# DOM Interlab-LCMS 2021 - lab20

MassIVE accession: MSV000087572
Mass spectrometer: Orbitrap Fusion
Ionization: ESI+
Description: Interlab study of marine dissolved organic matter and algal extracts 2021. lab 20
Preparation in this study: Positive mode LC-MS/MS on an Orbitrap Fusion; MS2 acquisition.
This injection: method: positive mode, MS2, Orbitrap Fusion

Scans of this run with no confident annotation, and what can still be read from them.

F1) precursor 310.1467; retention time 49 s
130.0846 : 2313 "C6H12NO2+"; 158.0791 : 2639 "C7H12NO3+"; 218.0993 : 1595 "C9H16NO5+ (C3H8O3 lost)"; 251.0410 : 1389; 269.0839 : 3813; 278.1203 : 2175 "C11H20NO7+ (CH4O lost)"; 286.9294 : 1305; 287.0947 : 1851; 292.1357 : 5244 "C12H22NO7+ (H2O lost)"; 310.1461 : 10000 "precursor"
What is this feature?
C12H24NO8+; most likely C12H23NO8 as [M+H]+. No structure assigned.

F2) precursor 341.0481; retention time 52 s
146.9704 : 424 "C2H4NaO4S+"; 149.0189 : 1305; 162.0742 : 728; 163.0778 : 394; 212.9798 : 837; 230.9907 : 4714; 249.0008 : 4656 "C6H10NaO7S+ (C3H8O3 lost)"; 291.1205 : 426; 323.1482 : 858; 341.0472 : 10000 "precursor"
What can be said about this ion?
[M+Na]+ of C9H18O10S; a weak lead is O=S(=O)(O)CC1OC(OCC(O)CO)C(O)C(O)C1O or something close to it.
Ranked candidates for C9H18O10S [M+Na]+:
- O=S(=O)(O)CC1OC(OCC(O)CO)C(O)C(O)C1O (0.42)
- O=S(=O)(O)CC1OC(OC(CO)CO)C(O)C(O)C1O (0.31)
- other (0.27)

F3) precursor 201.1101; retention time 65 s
129.0531 : 10000 "C6H9O3+ (C4H8O lost)"; 131.9727 : 1334; 132.9572 : 1261; 135.9438 : 1250; 147.0634 : 5918 "C6H11O4+ (C4H6 lost)"; 155.9727 : 1866; 177.9543 : 1876; 183.0993 : 1879 "C10H15O3+ (H2O lost)"; 184.0945 : 1053; 201.1096 : 2952 "precursor"
Annotation?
C10H17O4+; most likely C10H16O4 as [M+H]+. No structure assigned.

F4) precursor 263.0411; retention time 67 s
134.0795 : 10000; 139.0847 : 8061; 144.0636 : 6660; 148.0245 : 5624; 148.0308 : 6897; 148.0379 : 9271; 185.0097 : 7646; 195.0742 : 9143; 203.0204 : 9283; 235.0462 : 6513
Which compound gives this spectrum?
Precursor loses CO to 235.0462, C2H4O2 to 203.0204. Small ions: 144.0636 C6H10NO3+, 139.0847 C7H11N2O+. Formula: undetermined. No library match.

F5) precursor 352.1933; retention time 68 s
128.0691 : 1547 "C6H10NO2+"; 132.1002 : 1891 "C6H14NO2+"; 142.0846 : 2026 "C7H12NO2+"; 146.0793 : 1631 "C6H12NO3+"; 174.1103 : 10000 "C8H16NO3+"; 188.1260 : 1516 "C9H18NO3+"; 266.0994 : 2737; 320.1304 : 6953; 320.1666 : 1790 "C14H26NO7+ (CH4O lost)"; 352.1926 : 9346 "precursor"
What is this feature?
C15H30NO8+; most likely C15H29NO8 as [M+H]+. No structure assigned.

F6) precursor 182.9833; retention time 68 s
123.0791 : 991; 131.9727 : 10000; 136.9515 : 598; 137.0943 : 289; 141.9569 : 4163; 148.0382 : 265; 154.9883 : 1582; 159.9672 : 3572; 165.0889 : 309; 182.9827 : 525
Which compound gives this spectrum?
Likely inorganic or metal-containing ion.

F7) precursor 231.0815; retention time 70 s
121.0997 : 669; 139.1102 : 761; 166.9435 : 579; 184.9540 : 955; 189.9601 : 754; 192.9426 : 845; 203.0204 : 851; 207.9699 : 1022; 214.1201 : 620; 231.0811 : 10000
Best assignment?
Best ion formula, uncertain: C8H16NaO6+. The call may need more than this one scan.

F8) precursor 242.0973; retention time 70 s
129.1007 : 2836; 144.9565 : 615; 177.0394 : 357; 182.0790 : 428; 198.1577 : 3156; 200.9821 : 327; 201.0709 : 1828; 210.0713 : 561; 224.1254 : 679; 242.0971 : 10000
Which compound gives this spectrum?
Composition C9H17NNaO5+; not identified further. Another ion of the same compound would help confirm this.

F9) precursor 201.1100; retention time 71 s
123.0789 : 1346 "C8H11O+ (C2H6O3 lost)"; 129.0530 : 10000 "C6H9O3+ (C4H8O lost)"; 131.9726 : 1344; 132.9572 : 1443; 135.9438 : 806; 147.0634 : 5737 "C6H11O4+ (C4H6 lost)"; 155.9728 : 2269; 177.9541 : 1746; 183.0993 : 2032 "C10H15O3+ (H2O lost)"; 201.1098 : 2839 "precursor"
Identity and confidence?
C10H17O4+; most likely C10H16O4 as [M+H]+. No structure assigned.

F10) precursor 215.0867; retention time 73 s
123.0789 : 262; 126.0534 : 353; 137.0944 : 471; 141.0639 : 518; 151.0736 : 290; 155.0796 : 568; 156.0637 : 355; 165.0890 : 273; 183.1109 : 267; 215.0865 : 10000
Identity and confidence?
Best ion formula, uncertain: C8H16NaO5+. The call may need more than this one scan.

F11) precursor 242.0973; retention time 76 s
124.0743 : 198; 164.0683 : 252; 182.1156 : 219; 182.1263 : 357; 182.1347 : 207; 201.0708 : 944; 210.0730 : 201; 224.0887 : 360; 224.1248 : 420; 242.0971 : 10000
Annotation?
Composition C9H17NNaO5+; not identified further. Another ion of the same compound would help confirm this.

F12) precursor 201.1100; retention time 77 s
123.0788 : 1305 "C8H11O+ (C2H6O3 lost)"; 129.0530 : 10000 "C6H9O3+ (C4H8O lost)"; 130.0846 : 1243; 131.9726 : 1321; 147.0633 : 5537 "C6H11O4+ (C4H6 lost)"; 155.9727 : 1842; 177.9540 : 1432; 183.0993 : 1744 "C10H15O3+ (H2O lost)"; 184.0944 : 1220; 201.1093 : 2947 "precursor"
Best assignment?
C10H17O4+; most likely C10H16O4 as [M+H]+. No structure assigned.

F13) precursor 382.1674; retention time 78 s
126.0535 : 4077 "C6H8NO2+"; 138.0533 : 10000 "C7H8NO2+"; 144.0638 : 3298 "C6H10NO3+"; 160.0949 : 856 "C7H14NO3+"; 168.0635 : 3745 "C8H10NO3+"; 178.1055 : 829 "C7H16NO4+"; 186.0738 : 5420 "C8H12NO4+"; 190.1051 : 4131 "C8H16NO4+"; 204.0842 : 9077 "C8H14NO5+"; 350.1404 : 847 "C14H24NO9+ (CH4O lost)"
Annotation?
[M+H]+ of C15H27NO10; a weak lead is alpha-Fucp-(1->3)-GlcpNAcOMe, COC1OC(CO)C(O)C(OC2OC(C)C(O)C(O)C2O)C1NC(C)=O or something close to it. Likely class: Organooxygen compounds.
Ranked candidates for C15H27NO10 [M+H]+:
- alpha-Fucp-(1->3)-GlcpNAcOMe, COC1OC(CO)C(O)C(OC2OC(C)C(O)C(O)C2O)C1NC(C)=O (0.14)
- COC1OC(CO)C(OC2OC(C)C(O)C(O)C2O)C(O)C1NC(C)=O (0.04)
- COC1OC(COC2OC(C)C(O)C(O)C2O)C(O)C(O)C1NC(C)=O (0.03)
- other (0.79)

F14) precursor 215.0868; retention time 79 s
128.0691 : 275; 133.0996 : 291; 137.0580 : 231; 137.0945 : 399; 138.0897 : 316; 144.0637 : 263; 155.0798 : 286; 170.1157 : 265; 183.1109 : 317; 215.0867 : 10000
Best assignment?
Small ions: 155.0798 C7H11N2O2+, 144.0637 C6H10NO3+, 138.0897 C8H12NO+. Formula: undetermined. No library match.

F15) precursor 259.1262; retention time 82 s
144.0639 : 3015 "C6H10NO3+"; 166.9439 : 3152; 184.9539 : 2699; 194.9383 : 6398; 203.9327 : 2130; 212.9486 : 4108; 217.9539 : 3662; 241.1153 : 8452 "C11H17N2O4+ (H2O lost)"; 242.0993 : 8388 "C11H16NO5+ (NH3 lost)"; 259.1261 : 10000 "precursor"
What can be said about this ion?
C11H19N2O5+; most likely C11H18N2O5 as [M+H]+. No structure assigned.

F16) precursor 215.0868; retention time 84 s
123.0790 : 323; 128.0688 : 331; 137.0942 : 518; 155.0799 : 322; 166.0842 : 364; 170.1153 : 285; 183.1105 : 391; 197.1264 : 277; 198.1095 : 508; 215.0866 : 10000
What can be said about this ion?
Small ions: 155.0799 C7H11N2O2+. Formula: undetermined. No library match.

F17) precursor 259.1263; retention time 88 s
130.0848 : 3313 "C6H12NO2+"; 144.0638 : 3057 "C6H10NO3+"; 166.9438 : 3242; 185.0897 : 6812 "C8H13N2O3+ (C3H6O2 lost)"; 194.9383 : 7163; 212.9486 : 4192; 217.9541 : 3831; 241.1150 : 5352 "C11H17N2O4+ (H2O lost)"; 242.0994 : 8506 "C11H16NO5+ (NH3 lost)"; 259.1265 : 10000 "precursor"
Identity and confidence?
C11H19N2O5+; most likely C11H18N2O5 as [M+H]+. No structure assigned.

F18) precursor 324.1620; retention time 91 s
129.1009 : 1741; 146.0794 : 7097 "C6H12NO3+"; 228.1036 : 2227; 242.1189 : 2749; 256.1150 : 2064 "C12H18NO5+ (CH8O3 lost)"; 274.1257 : 4038 "C12H20NO6+ (CH6O2 lost)"; 292.1357 : 10000 "C12H22NO7+ (CH4O lost)"; 306.1158 : 2551; 306.1523 : 2406; 324.1577 : 5262 "precursor"
What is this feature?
C13H26NO8+; most likely C13H25NO8 as [M+H]+. No structure assigned.

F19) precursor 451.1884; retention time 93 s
126.0535 : 5913 "C6H8NO2+"; 138.0533 : 7446 "C7H8NO2+"; 144.0638 : 3088 "C6H10NO3+"; 168.0635 : 2786 "C8H10NO3+"; 186.0737 : 2769 "C8H12NO4+"; 204.0841 : 6592 "C8H14NO5+"; 230.0994 : 3462 "C10H16NO5+"; 248.1098 : 10000 "C10H18NO6+"; 290.1198 : 740 "C12H20NO7+"; 451.1847 : 2150 "precursor"
Best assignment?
Best ion formula, uncertain: C18H31N2O11+.

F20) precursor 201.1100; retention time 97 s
123.0790 : 1685 "C8H11O+ (C2H6O3 lost)"; 129.0531 : 10000 "C6H9O3+ (C4H8O lost)"; 130.0849 : 958; 132.9572 : 1216; 147.0635 : 5527 "C6H11O4+ (C4H6 lost)"; 153.9541 : 1083; 155.9728 : 1804; 177.9543 : 1383; 183.0992 : 1995 "C10H15O3+ (H2O lost)"; 201.1095 : 2448 "precursor"
Identity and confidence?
C10H17O4+; most likely C10H16O4 as [M+H]+. No structure assigned.

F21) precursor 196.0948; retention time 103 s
136.0742 : 9351 "C8H10NO+ (C2H4O2 lost)"; 137.0580 : 10000 "C8H9O2+ (C2H5NO lost)"; 147.0423 : 2522 "C9H7O2+ (CH7NO lost)"; 151.0736 : 475 "C9H11O2+ (CH3NO lost)"; 164.0687 : 449 "C9H10NO2+ (CH4O lost)"; 178.0842 : 214; 179.0681 : 5181 "C10H11O3+ (NH3 lost)"; 196.0948 : 1405 "precursor"
Annotation?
[M+H]+ of C10H13NO3; best candidate, uncertain: Tyrosine methyl ester, COC(=O)C(N)Cc1ccc(O)cc1. Likely class: Carboxylic acids and derivatives.
Ranked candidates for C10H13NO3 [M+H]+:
- Tyrosine methyl ester, COC(=O)C(N)Cc1ccc(O)cc1 (0.57)
- methyl 2-amino-3-(2-hydroxyphenyl)propanoate, COC(=O)C(N)Cc1ccccc1O (0.03)
- other (0.40)

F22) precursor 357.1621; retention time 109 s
282.1162 : 403; 283.1254 : 717 "C13H19N2O5+ (C3H6O2 lost)"; 297.1404 : 889 "C14H21N2O5+ (C2H4O2 lost)"; 310.1112 : 846; 311.1209 : 686 "C14H19N2O6+ (C2H6O lost)"; 325.1349 : 577 "C15H21N2O6+ (CH4O lost)"; 339.1157 : 612; 339.1516 : 796 "C16H23N2O6+ (H2O lost)"; 340.0962 : 387; 357.1601 : 10000 "precursor"
What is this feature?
Best ion formula, uncertain: C16H25N2O7+.

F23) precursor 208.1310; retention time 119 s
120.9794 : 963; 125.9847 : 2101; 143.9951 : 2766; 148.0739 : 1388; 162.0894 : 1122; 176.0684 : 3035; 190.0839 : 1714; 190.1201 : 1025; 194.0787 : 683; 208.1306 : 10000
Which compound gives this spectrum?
Composition C12H18NO2+; not identified further. This scan alone may not settle the call.

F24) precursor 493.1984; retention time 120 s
126.0535 : 220; 144.0638 : 1841 "C6H10NO3+"; 168.0635 : 4233 "C8H10NO3+"; 186.0738 : 4958 "C8H12NO4+"; 204.0841 : 10000 "C8H14NO5+"; 290.1199 : 795 "C12H20NO7+"
Identity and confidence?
Best ion formula, uncertain: C20H33N2O12+.

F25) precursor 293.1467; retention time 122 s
136.0741 : 209 "C8H10NO+"; 144.0639 : 659 "C6H10NO3+"; 163.0405 : 263; 180.0667 : 2404 "C12H8N2+•"; 229.1518 : 773; 263.1362 : 303 "C14H19N2O3+ (CH2O lost)"; 275.0997 : 333; 275.1353 : 579 "C15H19N2O3+ (H2O lost)"; 276.1195 : 287 "C15H18NO4+ (NH3 lost)"; 293.1460 : 10000 "precursor"
What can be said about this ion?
Best ion formula, uncertain: C15H21N2O4+.

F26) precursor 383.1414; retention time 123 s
291.0950 : 846 "C14H15N2O5+ (C3H8O3 lost)"; 305.1114 : 967; 319.0882 : 773 "C15H15N2O6+ (C2H8O2 lost)"; 319.1254 : 602 "C16H19N2O5+ (CH2O2 + H2O lost)"; 323.1208 : 611 "C15H19N2O6+ (C2H4O2 lost)"; 333.1045 : 1231 "C16H17N2O6+ (CH6O2 lost)"; 351.1151 : 4094 "C16H19N2O7+ (CH4O lost)"; 365.1297 : 3374 "C17H21N2O7+ (H2O lost)"; 366.1109 : 811; 383.1411 : 10000 "precursor"
What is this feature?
C17H23N2O8+; most likely C17H22N2O8 as [M+H]+. No structure assigned.

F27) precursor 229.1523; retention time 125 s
120.0793 : 1758 "C8H10N+"; 127.0738 : 1207 "C7H11O2+"; 130.0846 : 1434 "C6H12NO2+ (C5H9NO lost)"; 144.0636 : 1387 "C6H10NO3+ (C5H11N lost)"; 144.0999 : 1386 "C7H14NO2+ (C4H7NO lost)"; 151.0735 : 1263 "C9H11O2+ (C2H10N2O lost)"; 151.1098 : 1248 "C10H15O+ (CH6N2O2 lost)"; 170.0900 : 1427; 184.1306 : 1230 "C10H18NO2+ (CH3NO lost)"; 229.1498 : 10000 "precursor"
What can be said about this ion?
Best ion formula, uncertain: C11H21N2O3+.

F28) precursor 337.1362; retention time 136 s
259.1056 : 455 "C14H15N2O3+ (C2H6O3 lost)"; 277.1152 : 899 "C14H17N2O4+ (C2H4O2 lost)"; 291.1322 : 518; 305.1096 : 1953 "C15H17N2O5+ (CH4O lost)"; 305.1442 : 562; 319.1259 : 2551 "C16H19N2O5+ (H2O lost)"; 319.1606 : 714; 320.1088 : 432 "C16H18NO6+ (NH3 lost)"; 323.1201 : 446 "C15H19N2O6+ (CH2 lost)"; 337.1362 : 10000 "precursor"
Which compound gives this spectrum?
Best ion formula, uncertain: C16H21N2O6+.

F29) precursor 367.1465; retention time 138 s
275.1003 : 504 "C14H15N2O4+ (C3H8O3 lost)"; 289.1163 : 945; 303.0959 : 959; 305.1465 : 499 "C16H21N2O4+ (CH2O3 lost)"; 307.1255 : 688 "C15H19N2O5+ (C2H4O2 lost)"; 317.1100 : 1477 "C16H17N2O5+ (CH6O2 lost)"; 335.1197 : 4045 "C16H19N2O6+ (CH4O lost)"; 349.0979 : 586; 349.1364 : 3008 "C17H21N2O6+ (H2O lost)"; 367.1460 : 10000 "precursor"
Annotation?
Composition C17H23N2O7+; not identified further. This scan alone may not settle the call.

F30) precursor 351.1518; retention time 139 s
273.1209 : 324 "C15H17N2O3+ (C2H6O3 lost)"; 291.1305 : 521 "C15H19N2O4+ (C2H4O2 lost)"; 301.1161 : 457; 305.1470 : 319; 319.0923 : 396; 319.1256 : 1274 "C16H19N2O5+ (CH4O lost)"; 333.1070 : 740; 333.1414 : 1584 "C17H21N2O5+ (H2O lost)"; 334.1228 : 432; 351.1516 : 10000 "precursor"
Best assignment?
Best ion formula, uncertain: C17H23N2O6+.

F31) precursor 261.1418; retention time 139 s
130.0484 : 2247 "C5H8NO3+"; 132.1003 : 10000 "C6H14NO2+"; 138.0898 : 280; 142.0482 : 315; 170.1155 : 1908 "C9H16NO2+ (C2H5NO3 lost)"; 184.0946 : 2754 "C9H14NO3+ (C2H7NO2 lost)"; 198.1101 : 3132 "C10H16NO3+ (CH5NO2 lost)"; 243.1310 : 303; 244.1150 : 4478 "C11H18NO5+ (NH3 lost)"; 261.1414 : 2898 "precursor"
What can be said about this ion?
[M+H]+ of C11H20N2O5; a weak lead is gamma-Glutamylleucine, CC(C)CC(NC(=O)CCC(N)C(=O)O)C(=O)O or something close to it. Likely class: Carboxylic acids and derivatives.
Ranked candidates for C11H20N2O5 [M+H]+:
- gamma-Glutamylleucine, CC(C)CC(NC(=O)CCC(N)C(=O)O)C(=O)O (0.65)
- gamma-Glu-Ile, CCC(C)C(NC(=O)CCC(N)C(=O)O)C(=O)O (0.09)
- other (0.26)

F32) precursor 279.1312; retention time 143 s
149.0215 : 2378 "C8H5O3+"; 177.1000 : 418 "C10H13N2O+"; 201.0993 : 325 "C12H13N2O+ (C2H6O3 lost)"; 218.1147 : 403 "C13H16NO2+ (CH3NO2 lost)"; 219.1095 : 547 "C12H15N2O2+ (C2H4O2 lost)"; 229.0942 : 348 "C13H13N2O2+ (CH6O2 lost)"; 233.1255 : 434 "C13H17N2O2+ (CH2O2 lost)"; 247.1042 : 1017 "C13H15N2O3+ (CH4O lost)"; 261.1201 : 3289 "C14H17N2O3+ (H2O lost)"; 279.1301 : 10000 "precursor"
What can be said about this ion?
Composition C14H19N2O4+; not identified further. This scan alone may not settle the call.

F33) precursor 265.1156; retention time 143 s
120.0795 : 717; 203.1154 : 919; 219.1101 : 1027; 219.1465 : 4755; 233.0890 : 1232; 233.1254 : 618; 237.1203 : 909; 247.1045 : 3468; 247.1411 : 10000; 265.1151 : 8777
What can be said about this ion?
Composition C13H17N2O4+; not identified further. May be an in-source fragment.

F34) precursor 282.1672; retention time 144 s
204.0994 : 283 "C12H14NO2+ (C3H10O2 lost)"; 208.1307 : 510 "C12H18NO2+ (C3H6O2 lost)"; 211.0687 : 619; 222.1463 : 237 "C13H20NO2+ (C2H4O2 lost)"; 232.0941 : 214; 250.1042 : 432; 250.1407 : 273 "C14H20NO3+ (CH4O lost)"; 264.1197 : 868; 264.1555 : 590 "C15H22NO3+ (H2O lost)"; 282.1663 : 10000 "precursor"
What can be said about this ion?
C15H24NO4+; most likely C15H23NO4 as [M+H]+. No structure assigned.
